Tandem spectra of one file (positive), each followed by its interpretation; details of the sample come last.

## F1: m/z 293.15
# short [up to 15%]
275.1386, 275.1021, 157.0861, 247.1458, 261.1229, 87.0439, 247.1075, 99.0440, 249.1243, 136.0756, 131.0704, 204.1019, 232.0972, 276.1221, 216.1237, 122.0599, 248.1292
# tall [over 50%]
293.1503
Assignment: By mass alone: 87.0439 C4H7O2+. Retention time: 2.5 min.

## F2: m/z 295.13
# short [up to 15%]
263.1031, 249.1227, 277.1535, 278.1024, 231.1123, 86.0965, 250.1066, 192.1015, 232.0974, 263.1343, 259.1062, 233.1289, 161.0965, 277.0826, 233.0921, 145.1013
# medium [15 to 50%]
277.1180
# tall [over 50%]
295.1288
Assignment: By mass alone: 145.1013 C11H13+, 86.0965 C5H12N+. Retention time: 2.5 min.

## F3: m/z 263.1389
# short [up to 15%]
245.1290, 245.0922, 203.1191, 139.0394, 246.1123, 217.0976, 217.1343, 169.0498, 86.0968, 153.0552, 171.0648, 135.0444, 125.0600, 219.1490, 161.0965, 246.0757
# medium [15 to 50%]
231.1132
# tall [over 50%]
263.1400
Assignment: By mass alone: 153.0552 C8H9O3+, 139.0394 C7H7O3+, 125.0600 C7H9O2+, 86.0968 C5H12N+. Retention time: 2.6 min.

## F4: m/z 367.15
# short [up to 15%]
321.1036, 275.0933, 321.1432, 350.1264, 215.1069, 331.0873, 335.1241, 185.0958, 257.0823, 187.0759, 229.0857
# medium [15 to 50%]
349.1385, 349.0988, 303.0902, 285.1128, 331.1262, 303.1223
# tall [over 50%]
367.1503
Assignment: No confident match or formula. Retention time: 2.6 min.

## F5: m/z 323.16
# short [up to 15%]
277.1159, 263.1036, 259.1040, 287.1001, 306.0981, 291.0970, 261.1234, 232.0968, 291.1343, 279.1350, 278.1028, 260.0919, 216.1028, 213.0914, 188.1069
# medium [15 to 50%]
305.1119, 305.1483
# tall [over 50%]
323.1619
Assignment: Unassigned. Retention time: 2.6 min.

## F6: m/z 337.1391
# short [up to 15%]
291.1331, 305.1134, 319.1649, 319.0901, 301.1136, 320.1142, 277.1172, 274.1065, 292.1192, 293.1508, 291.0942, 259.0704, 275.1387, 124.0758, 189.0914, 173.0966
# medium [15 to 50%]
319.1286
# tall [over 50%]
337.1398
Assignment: Not annotated. Retention time: 2.6 min.

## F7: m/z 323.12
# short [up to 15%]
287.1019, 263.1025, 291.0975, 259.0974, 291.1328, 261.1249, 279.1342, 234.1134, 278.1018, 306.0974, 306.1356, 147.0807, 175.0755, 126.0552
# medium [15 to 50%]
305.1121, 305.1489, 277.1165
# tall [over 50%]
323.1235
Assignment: By mass alone: 126.0552 C6H8NO2+. Retention time: 2.6 min.

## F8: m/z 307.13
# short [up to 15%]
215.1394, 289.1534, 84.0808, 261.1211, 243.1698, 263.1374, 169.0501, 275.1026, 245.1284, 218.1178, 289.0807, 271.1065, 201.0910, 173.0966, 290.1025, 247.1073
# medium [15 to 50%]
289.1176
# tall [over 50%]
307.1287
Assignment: By mass alone: 84.0808 C5H10N+. Retention time: 2.6 min.

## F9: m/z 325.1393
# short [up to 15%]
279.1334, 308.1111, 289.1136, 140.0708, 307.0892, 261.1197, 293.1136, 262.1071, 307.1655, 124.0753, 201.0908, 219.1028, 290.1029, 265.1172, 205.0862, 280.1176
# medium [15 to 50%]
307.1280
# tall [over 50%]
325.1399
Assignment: By mass alone: 140.0708 C7H10NO2+. Retention time: 2.6 min.

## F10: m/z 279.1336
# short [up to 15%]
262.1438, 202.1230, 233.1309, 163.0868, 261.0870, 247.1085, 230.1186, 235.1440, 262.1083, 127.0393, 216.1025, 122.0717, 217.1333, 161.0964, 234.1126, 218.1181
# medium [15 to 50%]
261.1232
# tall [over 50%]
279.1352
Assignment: By mass alone: 127.0393 C6H7O3+. Retention time: 2.6 min.

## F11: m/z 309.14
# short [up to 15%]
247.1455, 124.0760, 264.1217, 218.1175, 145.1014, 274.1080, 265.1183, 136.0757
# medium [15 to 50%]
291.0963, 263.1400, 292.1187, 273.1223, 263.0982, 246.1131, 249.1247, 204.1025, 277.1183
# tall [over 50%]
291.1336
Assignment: Likely metal adduct ion. Estimated probability 0.69. Retention time: 2.6 min.

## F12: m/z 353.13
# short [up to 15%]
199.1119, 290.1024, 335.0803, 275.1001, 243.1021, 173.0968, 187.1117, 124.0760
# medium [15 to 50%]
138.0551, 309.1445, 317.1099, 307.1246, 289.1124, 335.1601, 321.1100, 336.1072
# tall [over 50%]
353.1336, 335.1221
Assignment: Likely calcium adduct ion: CaC11H27N3O5S+. Estimated probability 0.66. Retention time: 2.6 min.

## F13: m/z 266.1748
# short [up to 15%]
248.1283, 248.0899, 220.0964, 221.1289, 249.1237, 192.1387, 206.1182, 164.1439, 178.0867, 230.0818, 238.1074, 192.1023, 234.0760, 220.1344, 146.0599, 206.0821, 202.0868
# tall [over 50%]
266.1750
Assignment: By mass alone: 164.1439 C11H18N+. Retention time: 2.6 min.

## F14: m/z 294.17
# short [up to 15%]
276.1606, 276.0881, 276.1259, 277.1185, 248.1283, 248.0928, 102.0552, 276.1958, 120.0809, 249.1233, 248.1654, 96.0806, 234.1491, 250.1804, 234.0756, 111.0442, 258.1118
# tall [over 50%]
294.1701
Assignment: By mass alone: 120.0809 C8H10N+, 102.0552 C4H8NO2+, 96.0806 C6H10N+. Retention time: 2.6 min.

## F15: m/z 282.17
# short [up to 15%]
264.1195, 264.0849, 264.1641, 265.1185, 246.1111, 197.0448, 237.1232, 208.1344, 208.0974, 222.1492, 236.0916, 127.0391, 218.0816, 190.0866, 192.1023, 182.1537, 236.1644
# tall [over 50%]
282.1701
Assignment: No annotation. Retention time: 2.7 min.

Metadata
Source given for the study: environmental samples
Acquired on: Q Exactive
Study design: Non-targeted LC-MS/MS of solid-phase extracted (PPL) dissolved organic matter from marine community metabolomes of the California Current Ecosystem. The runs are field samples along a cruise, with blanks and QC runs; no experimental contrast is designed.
Run details: method: C18 reverse phase, positive ESI, Q Exactive; extract: PPL solid-phase extraction, methanol elution; material: seawater dissolved organic matter
Dataset: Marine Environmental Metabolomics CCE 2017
